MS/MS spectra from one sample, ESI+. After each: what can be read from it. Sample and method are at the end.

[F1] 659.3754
30-100% at m/z 76.0394 [C2H6NO2+], 337.2523 [C24H33O+], 412.2830 [C23H40O6+•], 430.2947 [C26H40NO4+], 431.2985, 448.3066 [C26H42NO5+].
5-30% at m/z 141.0199, 159.1188, 173.1333 [C13H17+], 209.1357, 213.1650 [C16H21+], 319.2439 [C24H31+], 338.2587, 400.2922, 403.1792 [C15H31O12+], 413.2944 [C26H39NO3+•], 449.3134, 466.3247.
-> [M+NH4]+ of C32H51NO12; a weak lead is CC(CCC(=O)NCC(=O)O)C1CCC2C3C(O)CC4CC(OC5OC(C(=O)O)C(O)C(O)C5O)CCC4(C)C3CC(O)C12C or something close to it. Class: Steroids and steroid derivatives. Observed at 3.5 min.
Possible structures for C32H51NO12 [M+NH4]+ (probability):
0.05 CC(CCC(=O)NCC(=O)O)C1CCC2C3CCC4CC(OC5OC(C(=O)O)C(O)C(O)C5O)CC(O)C4(C)C3CC(O)C12C
0.04 CC(CCC(=O)NCC(=O)O)C1CCC2C3C(O)CC4CC(OC5OC(C(=O)O)C(O)C(O)C5O)CCC4(C)C3CC(O)C12C
0.03 CC(CCC(=O)NCC(=O)O)C1CCC2C3C(OC4OC(C(=O)O)C(O)C(O)C4O)C(O)C4CC(O)CCC4(C)C3CCC12C (in silico)
0.88 something else

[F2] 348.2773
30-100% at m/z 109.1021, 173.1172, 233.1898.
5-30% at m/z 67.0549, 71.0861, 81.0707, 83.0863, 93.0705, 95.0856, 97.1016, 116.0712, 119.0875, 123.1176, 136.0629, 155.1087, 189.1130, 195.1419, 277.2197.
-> Fragments with one fitting formula: 123.1176 C9H15+, 116.0712 C5H10NO2+, 97.1016 C7H13+, 95.0856 C7H11+, 93.0705 C7H9+, 83.0863 C6H11+, 81.0707 C6H9+, 71.0861 C5H11+, 67.0549 C5H7+. Observed at 3.8 min.

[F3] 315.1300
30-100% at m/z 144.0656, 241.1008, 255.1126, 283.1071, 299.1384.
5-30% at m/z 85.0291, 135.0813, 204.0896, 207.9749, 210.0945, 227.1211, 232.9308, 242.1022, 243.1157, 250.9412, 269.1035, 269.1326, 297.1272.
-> Fragments with one fitting formula: 144.0656 C6H10NO3+, 85.0291 C4H5O2+. Observed at 3.4 min.

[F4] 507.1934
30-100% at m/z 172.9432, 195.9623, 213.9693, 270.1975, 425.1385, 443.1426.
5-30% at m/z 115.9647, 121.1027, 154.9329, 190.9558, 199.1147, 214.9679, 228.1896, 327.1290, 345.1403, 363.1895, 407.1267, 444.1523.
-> No annotation. Observed at 3.7 min.

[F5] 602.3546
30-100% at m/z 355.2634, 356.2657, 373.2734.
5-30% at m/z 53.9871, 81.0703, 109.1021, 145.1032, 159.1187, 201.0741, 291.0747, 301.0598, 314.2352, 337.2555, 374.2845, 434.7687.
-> Ion formula C30H52NO11+; adduct and structure open. Observed at 3.7 min.

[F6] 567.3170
30-100% at m/z 99.0805 [C6H11O+], 135.0804 [C9H11O+].
5-30% at m/z 57.0342 [C3H5O+], 81.0706 [C6H9+], 103.0396 [C4H7O3+], 136.0854, 173.1173 [C9H17O3+], 355.2634 [C24H35O2+].
0-5% at m/z 71.0862, 107.0497, 184.0754, 267.1407.
-> Ion formula probably C30H47O10+. This ion alone may not settle the call. Observed at 3.8 min.

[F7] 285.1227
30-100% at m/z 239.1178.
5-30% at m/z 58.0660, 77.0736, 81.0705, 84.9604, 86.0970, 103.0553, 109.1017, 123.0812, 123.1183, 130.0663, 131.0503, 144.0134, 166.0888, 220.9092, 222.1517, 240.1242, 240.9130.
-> Mass differences fit CH2O2 to 239.1178. Fragments with one fitting formula: 123.0812 C8H11O+, 109.1017 C8H13+, 86.0970 C5H12N+, 81.0705 C6H9+, 58.0660 C3H8N+. Observed at 3.2 min.

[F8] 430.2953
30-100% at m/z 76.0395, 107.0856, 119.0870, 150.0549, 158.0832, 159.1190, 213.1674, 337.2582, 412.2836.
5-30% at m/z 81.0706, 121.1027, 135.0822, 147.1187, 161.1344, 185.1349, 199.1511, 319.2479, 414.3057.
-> Ion formula C26H40NO4+; adduct and structure open. This scan alone may not settle the call. Observed at 3.8 min.

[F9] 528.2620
30-100% at m/z 76.0400 [C2H6NO2+], 309.2562 [C23H33+], 319.2471, 337.2574, 355.2625 [C24H35O2+ (loss of C2H7NO6S)], 430.2943 [C26H40NO4+ (loss of H2O4S)], 431.3062.
5-30% at m/z 95.0858 [C7H11+], 107.0864 [C8H11+], 133.1023, 147.1182, 159.1182, 199.1503 [C12H23S+], 201.1657, 255.2137 [C16H31S+], 310.2635, 356.2700 [C24H36O2+•], 412.2906.
-> C26H42NO8S+; most likely C26H41NO8S as [M+H]+. No structure assigned. Class: Steroids and steroid derivatives. Observed at 3.6 min.
Possible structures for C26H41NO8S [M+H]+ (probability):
0.12 CC(CCC(=O)NCC(=O)O)C1CCC2C3CCC4CC(OS(=O)(=O)O)CCC4(C)C3CC(=O)C12C (in silico)
0.88 something else

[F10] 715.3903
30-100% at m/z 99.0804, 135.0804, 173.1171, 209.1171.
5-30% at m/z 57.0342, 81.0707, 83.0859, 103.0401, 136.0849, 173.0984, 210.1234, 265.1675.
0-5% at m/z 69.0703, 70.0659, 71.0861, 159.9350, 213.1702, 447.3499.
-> Fragments with one fitting formula: 83.0859 C6H11+, 81.0707 C6H9+, 57.0342 C3H5O+. Observed at 3.5 min.

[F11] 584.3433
30-100% at m/z 355.2631 [C24H35O2+].
5-30% at m/z 81.0704 [C6H9+], 95.0863 [C7H11+], 99.0446 [C5H7O2+], 121.1029, 133.1025, 141.0195, 159.1185, 161.1337, 173.1344, 195.1387 [C12H19O2+], 289.2192, 299.1423 [C22H19O+], 300.1422, 356.2717 [C24H36O2+•], 357.2816, 373.2798, 374.2827.
-> C30H50NO10+; most likely C30H46O10 as [M+NH4]+. No structure assigned. Class: Steroids and steroid derivatives. Observed at 3.8 min.

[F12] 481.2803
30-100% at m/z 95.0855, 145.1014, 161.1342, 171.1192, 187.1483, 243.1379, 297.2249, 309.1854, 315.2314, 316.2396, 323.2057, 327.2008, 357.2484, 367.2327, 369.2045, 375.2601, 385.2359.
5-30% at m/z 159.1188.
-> Ion formula probably C26H41O8+. Observed at 3.2 min.

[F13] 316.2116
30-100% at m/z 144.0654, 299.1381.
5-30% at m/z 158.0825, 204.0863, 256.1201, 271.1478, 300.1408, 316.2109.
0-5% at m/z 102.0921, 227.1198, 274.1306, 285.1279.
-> Ion formula C16H30NO5+; adduct and structure open. This scan alone may not settle the call. Much of the strong signal is not assigned to this ion. Observed at 3.4 min.

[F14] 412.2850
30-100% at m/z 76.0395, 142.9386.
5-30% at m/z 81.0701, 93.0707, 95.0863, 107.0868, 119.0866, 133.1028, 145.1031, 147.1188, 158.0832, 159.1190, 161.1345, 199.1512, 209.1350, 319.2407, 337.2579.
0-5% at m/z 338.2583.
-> Ion formula probably C26H38NO3+. Much of the strong signal is not assigned to this ion. Observed at 3.8 min.

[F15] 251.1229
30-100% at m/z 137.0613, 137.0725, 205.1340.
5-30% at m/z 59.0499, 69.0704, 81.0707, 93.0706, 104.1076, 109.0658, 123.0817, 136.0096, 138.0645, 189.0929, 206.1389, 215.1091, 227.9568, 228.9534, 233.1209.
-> Fragments with one fitting formula: 104.1076 C5H14NO+, 93.0706 C7H9+, 81.0707 C6H9+, 69.0704 C5H9+, 59.0499 C3H7O+. Observed at 3.2 min.

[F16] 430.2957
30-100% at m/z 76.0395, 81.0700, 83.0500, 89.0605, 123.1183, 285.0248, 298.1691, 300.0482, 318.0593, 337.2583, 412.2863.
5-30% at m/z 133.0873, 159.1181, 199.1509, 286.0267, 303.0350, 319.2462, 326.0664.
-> [M+H-2H2O]+ of C26H43NO6; a weak lead is glycohyocholic acid, CC(CCC(=O)NCC(=O)O)C1CCC2C3C(O)C(O)C4CC(O)CCC4(C)C3CCC12C or something close to it. Observed at 3.4 min.

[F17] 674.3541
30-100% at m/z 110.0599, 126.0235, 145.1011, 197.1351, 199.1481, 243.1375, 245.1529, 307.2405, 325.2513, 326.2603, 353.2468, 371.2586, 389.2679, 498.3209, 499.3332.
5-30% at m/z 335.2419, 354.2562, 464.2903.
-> Mass differences fit C6H8O6 to 498.3209. Fragments with one fitting formula: 145.1011 C11H13+. Observed at 3.7 min.

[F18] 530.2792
30-100% at m/z 76.0394 [C2H6NO2+], 339.2741, 414.2997, 415.3052.
5-30% at m/z 95.0861 [C7H11+], 107.0867, 121.1022, 133.1021 [C10H13+], 135.1186, 147.1186, 149.1333 [C11H17+], 159.1188, 161.1348 [C9H21S+], 215.1823 [C13H27S+], 229.1617 [C13H25OS+], 321.2626, 322.2648, 340.2771.
-> [M+H]+ of C26H43NO8S; a weak lead is CC(CCC(=O)NCC(=O)O)C1CCC2C3C(O)CC4CC(OS(=O)(=O)O)CCC4(C)C3CCC12C or something close to it. Observed at 3.7 min.
Possible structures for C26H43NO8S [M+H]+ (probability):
0.30 glycodeoxycholic acid 3-sulfate, CC(CCC(=O)NCC(=O)O)C1CCC2C3CCC4CC(OS(=O)(=O)O)CCC4(C)C3CC(O)C12C
0.06 CC(CCC(=O)NCC(=O)O)C1CCC2C3C(O)CC4CC(OS(=O)(=O)O)CCC4(C)C3CCC12C
0.64 something else

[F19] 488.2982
30-100% at m/z 112.0770, 229.0853 [C14H13O3+], 314.1795.
5-30% at m/z 58.9610, 69.0706 [C5H9+], 81.0705 [C6H9+], 86.0970 [C5H12N+], 89.0602, 99.9879, 130.0842, 133.0662, 164.1087, 168.8956, 169.0665, 197.0614, 211.7920, 341.2323 [C19H33O5+ (loss of C7H10NNaO)], 393.0875.
-> Tentatively glycocholic acid, CC(CCC(=O)NCC(=O)O)C1CCC2C3C(O)CC4CC(O)CCC4(C)C3CC(O)C12C (C26H43NO6, [M+Na]+). Class: Steroids and steroid derivatives. This ion alone may not settle the call. Observed at 3.5 min.

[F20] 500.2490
30-100% at m/z 151.0752 [C9H11O2+], 289.1791 [C18H25O3+].
5-30% at m/z 89.0603 [C4H9O2+], 126.0232, 133.0867 [C6H13O3+], 141.0195, 145.1879, 163.0769, 175.0771, 191.1090, 271.1728, 290.1855, 307.1953, 464.2934.
-> C24H38NO10+; most likely C24H34O10 as [M+NH4]+. No structure assigned. This scan alone may not settle the call. Observed at 3.6 min.

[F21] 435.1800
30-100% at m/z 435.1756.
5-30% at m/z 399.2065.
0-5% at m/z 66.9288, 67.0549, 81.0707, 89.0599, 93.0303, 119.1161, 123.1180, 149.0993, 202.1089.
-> Fragments with one fitting formula: 89.0599 C4H9O2+, 81.0707 C6H9+, 67.0549 C5H7+. Commonly read as 89.0599 (polyethylene glycol unit), though other structures fit. Observed at 3.4 min.

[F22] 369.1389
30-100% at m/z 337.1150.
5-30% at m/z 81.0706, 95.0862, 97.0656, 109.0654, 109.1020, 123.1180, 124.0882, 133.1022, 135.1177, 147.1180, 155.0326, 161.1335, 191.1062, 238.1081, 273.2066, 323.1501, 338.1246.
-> Fragments with one fitting formula: 135.1177 C10H15+, 109.1020 C8H13+, 109.0654 C7H9O+, 97.0656 C6H9O+, 95.0862 C7H11+, 81.0706 C6H9+. Observed at 3.5 min.

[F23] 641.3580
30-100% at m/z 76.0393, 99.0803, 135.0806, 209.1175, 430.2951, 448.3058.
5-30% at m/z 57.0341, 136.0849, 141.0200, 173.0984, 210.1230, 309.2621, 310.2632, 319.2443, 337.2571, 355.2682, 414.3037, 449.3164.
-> Fragments with one fitting formula: 135.0806 C9H11O+, 76.0393 C2H6NO2+, 57.0341 C3H5O+. Observed at 3.6 min.

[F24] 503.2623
30-100% at m/z 89.0606 [C4H9O2+], 503.2616 [C26H40NaO8+ (precursor)].
5-30% at m/z 133.0875, 199.0223 [C6H8NaO6+].
0-5% at m/z 77.1059, 195.8979, 197.0262.
-> Ion formula probably C26H40NaO8+. This ion alone may not settle the call. Observed at 3.2 min.

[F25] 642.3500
30-100% at m/z 76.0394 [C2H6NO2+], 337.2513 [C24H33O+], 412.2844 [C26H38NO3+], 413.2875, 430.2950 [C26H40NO4+], 431.2979.
5-30% at m/z 107.0865, 141.0202, 158.0835, 159.1187, 213.1668, 227.1828, 319.2408 [C24H31+], 338.2613 [C24H34O+•], 355.2625 [C24H35O2+], 400.2834 [C25H38NO3+], 414.2985 [C26H40NO3+], 448.3144.
-> [M+H]+ of C32H51NO12; a weak lead is CC(CCC(=O)NCC(=O)O)C1CCC2C3C(O)CC4CC(OC5OC(C(=O)O)C(O)C(O)C5O)CCC4(C)C3CC(O)C12C or something close to it. Class: Steroids and steroid derivatives. Observed at 3.4 min.
Possible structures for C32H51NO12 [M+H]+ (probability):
0.09 CC(CCC(=O)NCC(=O)O)C1CCC2C3C(O)CC4CC(OC5OC(C(=O)O)C(O)C(O)C5O)CCC4(C)C3CC(O)C12C
0.04 CC(CCC(=O)NCC(=O)O)C1CCC2C3CCC4CC(OC5OC(C(=O)O)C(O)C(O)C5O)CC(O)C4(C)C3CC(O)C12C
0.03 CC(CCC(=O)NCC(=O)O)C1CCC2C3C(O)CC4CC(O)CCC4(C)C3CC(OC3OC(C(=O)O)C(O)C(O)C3O)C12C (in silico)
0.84 something else

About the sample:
Species: Homo sapiens
Instrument: Q Exactive
Preparation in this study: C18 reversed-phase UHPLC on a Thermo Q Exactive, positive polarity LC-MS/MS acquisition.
Material: blood plasma
Method: C18 RP-UHPLC, positive mode, Q Exactive
Dataset: ONR HumanStudy
